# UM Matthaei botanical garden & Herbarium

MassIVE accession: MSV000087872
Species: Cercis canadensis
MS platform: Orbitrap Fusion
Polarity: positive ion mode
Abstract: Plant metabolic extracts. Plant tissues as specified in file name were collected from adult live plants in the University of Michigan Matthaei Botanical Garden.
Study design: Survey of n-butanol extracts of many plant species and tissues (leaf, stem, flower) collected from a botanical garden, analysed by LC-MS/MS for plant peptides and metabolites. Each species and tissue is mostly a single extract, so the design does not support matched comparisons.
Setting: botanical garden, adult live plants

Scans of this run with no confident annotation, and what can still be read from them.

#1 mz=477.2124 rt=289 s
137.0598 (999) C8H9O2+
85.0290 (490) C4H5O2+
151.0755 (473) C9H11O2+
71.0498 (338) C4H7O+
175.0755 (290) C11H11O2+
287.1281 (281) C17H19O4+
195.1017 (271) C11H15O3+
367.1538 (269)
189.0912 (214) C12H13O2+
313.1437 (182) C19H21O4+
163.0753 (145) C10H11O2+
331.1556 (131) C19H23O5+
129.0548 (119) C6H9O3+
355.1543 (101) C21H23O5+
311.1273 (99)
177.0548 (93) C10H9O3+
335.1272 (91)
343.1541 (90)
255.1023 (87) C16H15O3+
323.1278 (76)
337.1435 (75)
219.1017 (72) C13H15O3+
-> Ion C25H33O9+, likely [M+H]+ of C25H32O9; structure open.

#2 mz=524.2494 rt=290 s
331.1542 (999) C19H23O5+
287.1279 (476) C17H19O4+
313.1434 (430)
151.0756 (333) C9H11O2+
85.0290 (212) C4H5O2+
129.0548 (157) C6H9O3+
137.0600 (142) C8H9O2+
189.0912 (120) C12H13O2+
71.0499 (105) C4H7O+
163.0751 (98) C10H11O2+
177.0912 (89) C11H13O2+
164.0919 (79) C6H14NO4+
285.1117 (66)
255.1020 (64) C16H15O3+
147.0649 (58) C6H11O4+
343.1561 (40)
367.1570 (38)
207.1022 (38)
281.1181 (36)
175.0760 (36)
146.0816 (34)
299.1289 (32)
-> Likely Icariside E4, COc1cc(C2Oc3c(OC)cc(CCCO)cc3C2CO)ccc1OC1OC(C)C(O)C(O)C1O or a close isomer (C26H34O10, [M+NH4]+).
Ranked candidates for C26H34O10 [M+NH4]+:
  0.80 Icariside E4, COc1cc(C2Oc3c(OC)cc(CCCO)cc3C2CO)ccc1OC1OC(C)C(O)C(O)C1O
  0.05 COc1ccc(C2Oc3c(OC)cc(CCCO)cc3C2COC2OC(C)C(O)C(O)C2O)cc1O
  0.04 Dihydrodehydrodiconiferyl alcohol 9-O-, COc1cc(C2Oc3c(OC)cc(CCCO)cc3C2COC2OC(C)C(O)C(O)C2O)ccc1O
  0.11 not listed

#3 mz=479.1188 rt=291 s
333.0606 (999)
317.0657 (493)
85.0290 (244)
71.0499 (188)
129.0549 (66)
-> Ion formula C22H23O12+; adduct and structure open.

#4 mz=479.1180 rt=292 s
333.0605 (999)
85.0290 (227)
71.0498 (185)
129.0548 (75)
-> Ion formula C22H23O12+; adduct and structure open.

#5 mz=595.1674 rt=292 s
303.0500 (999)
85.0290 (770) C4H5O2+
71.0499 (366) C4H7O+
129.0549 (341) C6H9O3+
449.1060 (176)
117.0551 (151) C5H9O3+
345.0601 (150)
431.0989 (138) C21H19O10+
413.0868 (138)
111.0445 (125) C6H7O2+
163.0603 (123) C6H11O5+
57.0345 (97) C3H5O+
395.0754 (90)
420.0948 (82)
147.0657 (77) C6H11O4+
369.0634 (72)
524.1761 (62)
69.0344 (61) C4H5O+
160.1670 (57)
86.9998 (47)
-> Ion formula C27H31O15+; adduct and structure open.

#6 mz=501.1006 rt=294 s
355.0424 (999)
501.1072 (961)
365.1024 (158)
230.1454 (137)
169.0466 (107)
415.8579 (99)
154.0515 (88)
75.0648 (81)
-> Ion formula C22H22NaO12+; adduct and structure open. This scan alone may not settle the call.

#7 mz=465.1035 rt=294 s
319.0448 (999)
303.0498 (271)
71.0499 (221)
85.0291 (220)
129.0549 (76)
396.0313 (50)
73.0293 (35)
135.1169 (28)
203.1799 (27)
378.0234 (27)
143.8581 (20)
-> Ion formula C21H21O12+; adduct and structure open.

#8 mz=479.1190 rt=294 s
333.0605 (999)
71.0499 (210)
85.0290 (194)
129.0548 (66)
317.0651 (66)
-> Ion formula C22H23O12+; adduct and structure open.

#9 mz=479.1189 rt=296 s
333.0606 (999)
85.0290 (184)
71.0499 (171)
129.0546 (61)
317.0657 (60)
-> Ion formula C22H23O12+; adduct and structure open.

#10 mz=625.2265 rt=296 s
625.2255 (999) C31H38NaO12+ precursor
385.1226 (139)
205.0480 (130) C9H10NaO4+
232.0714 (113) C11H13NaO4+•
399.1432 (106) C20H24NaO7+
415.1341 (60)
219.0618 (35)
175.0368 (35) C8H8NaO3+
576.4617 (34)
-> Best ion formula, uncertain: C31H38NaO12+. This scan alone may not settle the call.

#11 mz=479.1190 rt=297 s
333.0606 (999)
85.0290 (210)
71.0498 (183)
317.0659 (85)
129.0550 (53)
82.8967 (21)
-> Ion formula C22H23O12+; adduct and structure open.

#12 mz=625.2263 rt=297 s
625.2268 (999) C31H38NaO12+ precursor
385.1244 (236)
399.1422 (175) C20H24NaO7+
175.0370 (137) C8H8NaO3+
232.0715 (132) C11H13NaO4+•
205.0478 (119) C9H10NaO4+
156.1719 (47)
219.0628 (46) C10H12NaO4+
67.0071 (42)
62.0678 (36)
-> Best ion formula, uncertain: C31H38NaO12+. This ion alone may not settle the call.

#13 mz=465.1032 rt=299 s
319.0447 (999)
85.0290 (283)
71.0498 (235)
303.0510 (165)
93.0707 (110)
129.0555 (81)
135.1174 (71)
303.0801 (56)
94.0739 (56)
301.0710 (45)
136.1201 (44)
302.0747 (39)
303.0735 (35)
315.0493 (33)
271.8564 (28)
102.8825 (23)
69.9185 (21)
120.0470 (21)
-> Ion formula C21H21O12+; adduct and structure open.

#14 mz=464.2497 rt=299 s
93.0704 (999) C7H9+
135.1170 (429) C10H15+
302.0742 (193)
133.0497 (133) C5H9O4+
115.0392 (107) C5H7O3+
301.0703 (66)
295.1040 (36)
97.0292 (34)
91.0550 (34)
109.1021 (31)
150.0767 (31)
377.0195 (29)
87.0450 (27)
145.0497 (24)
57.0709 (24)
395.0318 (21)
-> Tentatively CC1(C)C2C=C(COC3OC(COC4OCC(O)(CO)C4O)C(O)C(O)C3O)CC1C2 or a related isomer (C21H34O10, [M+NH4]+).
Ranked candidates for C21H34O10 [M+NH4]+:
  0.07 CC1(C)C2CC=C(COC3OC(COC4OCC(O)(CO)C4O)C(O)C(O)C3O)C1C2
  0.06 CC1(C)C2CC=C(COC3OC(COC4OC(CO)C(O)C4O)C(O)C(O)C3O)C1C2
  0.06 CC1(C)C2C=C(COC3OC(COC4OCC(O)(CO)C4O)C(O)C(O)C3O)CC1C2
  0.05 CC1(C)C2CC=C(COC3OC(COC4OCC(O)C(O)C4O)C(O)C(O)C3O)C1C2
  0.76 not listed

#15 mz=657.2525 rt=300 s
657.2527 (999) C32H42NaO13+ precursor
205.0471 (376) C9H10NaO4+
510.9716 (58)
388.7606 (56)
140.9935 (53)
150.9065 (50)
52.0016 (43)
-> Best ion formula, uncertain: C32H42NaO13+. This scan alone may not settle the call.
Ranked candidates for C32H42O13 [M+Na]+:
  0.29 CC(=O)OC1CC(C)(O)C23CC(C(OC(=O)C(C)(C)O)C(OC(C)=O)C2(COC(=O)c2ccccc2)C1OC(C)=O)C(C)(C)O3
  0.04 COC(=O)C1C(OC(C)=O)CC(C)(O)C23CC(C(OC(=O)C(C)(C)O)C(OC(C)=O)C12COC(=O)c1ccccc1)C(C)(C)O3
  0.67 not listed

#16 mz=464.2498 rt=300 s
93.0704 (999) C7H9+
135.1171 (651) C10H15+
302.0735 (374)
133.0497 (233) C5H9O4+
115.0395 (187) C5H7O3+
301.0717 (182)
107.0860 (91) C8H11+
377.0172 (86)
97.0289 (85) C5H5O2+
295.1016 (81)
109.1013 (70) C8H13+
85.0291 (61) C4H5O2+
395.0299 (52)
209.0593 (46)
292.2957 (42)
190.9818 (41)
145.0494 (40)
57.0707 (39)
242.2011 (38)
284.1341 (36)
-> Tentatively CC1(C)C2CC=C(COC3OC(COC4OCC(O)C(O)C4O)C(O)C(O)C3O)C1C2 or a related isomer (C21H34O10, [M+NH4]+). Class: Prenol lipids.

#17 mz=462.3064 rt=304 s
167.1432 (999) C11H19O+
219.1743 (770) C15H23O+
143.1068 (446) C8H15O2+
133.1013 (346) C10H13+
237.1852 (197) C15H25O2+
125.0964 (189) C8H13O+
149.1329 (156) C11H17+
201.1644 (131) C15H21+
71.0499 (108) C4H7O+
300.0951 (105)
147.1170 (91) C11H15+
95.0860 (72) C7H11+
107.0859 (69) C8H11+
145.1015 (66) C11H13+
159.1167 (66) C12H15+
127.1117 (65) C8H15O+
81.0705 (64) C6H9+
151.1115 (62) C10H15O+
109.1017 (55) C8H13+
169.1216 (52)
93.0702 (42) C7H9+
127.0752 (41) C7H11O2+
-> Ion C23H44NO8+, likely [M+NH4]+ of C23H40O8; structure open.

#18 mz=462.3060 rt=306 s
167.1431 (999) C11H19O+
219.1746 (690) C15H23O+
143.1068 (409) C8H15O2+
133.1013 (324) C10H13+
237.1854 (185) C15H25O2+
125.0964 (176) C8H13O+
149.1328 (166) C11H17+
201.1630 (130)
145.1013 (80) C11H13+
300.0954 (74)
147.1172 (73) C11H15+
109.1016 (73) C8H13+
71.0500 (69) C4H7O+
159.1166 (64) C12H15+
169.1222 (57) C10H17O2+
81.0705 (53) C6H9+
151.1121 (51) C10H15O+
121.1016 (50) C9H13+
299.0925 (49)
95.0859 (45) C7H11+
462.3071 (43) C23H44NO8+ precursor
93.0705 (41) C7H9+
-> Ion C23H44NO8+, likely [M+NH4]+ of C23H40O8; structure open.

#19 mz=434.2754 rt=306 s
219.1741 (999)
167.1433 (951) C11H19O+
133.1012 (623) C10H13+
143.1065 (515) C8H15O2+
125.0967 (291) C8H13O+
149.1332 (258) C11H17+
237.1859 (249) C15H25O2+
71.0502 (171) C4H7O+
201.1644 (157) C15H21+
159.1164 (135)
107.0862 (130) C8H11+
145.1023 (125) C11H13+
81.0706 (121) C6H9+
121.1020 (114) C9H13+
147.1172 (106) C11H15+
145.0500 (95) C6H9O4+
109.1015 (85) C8H13+
85.0288 (71) C4H5O2+
104.9291 (69)
93.0689 (69)
105.0704 (67) C8H9+
-> Ion C21H40NO8+, likely [M+NH4]+ of C21H36O8; structure open.

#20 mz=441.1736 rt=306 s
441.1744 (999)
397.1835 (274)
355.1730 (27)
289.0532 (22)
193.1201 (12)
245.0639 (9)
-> Ion C19H30NaO10+, likely [M+Na]+ of C19H30O10; structure open.

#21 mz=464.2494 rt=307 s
153.1274 (999) C10H17O+
135.1170 (277) C10H15+
203.1797 (148) C15H23+
221.1901 (146) C15H25O+
107.0861 (108) C8H11+
302.0747 (100)
93.0703 (78) C7H9+
127.1118 (76) C8H15O+
119.0859 (65) C9H11+
143.1074 (54) C8H15O2+
81.0705 (44) C6H9+
301.0729 (44)
133.0499 (41) C5H9O4+
268.0924 (39)
133.1011 (38)
423.3844 (37)
71.0502 (36)
96.9613 (35)
351.2296 (34)
83.1060 (30)
-> Ion C21H38NO10+, likely [M+NH4]+ of C21H34O10; structure open.

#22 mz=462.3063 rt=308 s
167.1432 (999) C11H19O+
219.1745 (764) C15H23O+
143.1068 (401) C8H15O2+
133.1013 (324) C10H13+
237.1849 (195) C15H25O2+
125.0964 (177) C8H13O+
149.1326 (165) C11H17+
201.1637 (121) C15H21+
71.0499 (82) C4H7O+
147.1167 (75) C11H15+
95.0860 (70) C7H11+
127.1121 (65) C8H15O+
109.1014 (65) C8H13+
121.1015 (60) C9H13+
81.0706 (57) C6H9+
107.0859 (55) C8H11+
169.1224 (54) C10H17O2+
159.1172 (52) C12H15+
145.1009 (46) C11H13+
93.0703 (42) C7H9+
105.0703 (38)
151.1120 (31)
-> Ion C23H44NO8+, likely [M+NH4]+ of C23H40O8; structure open.
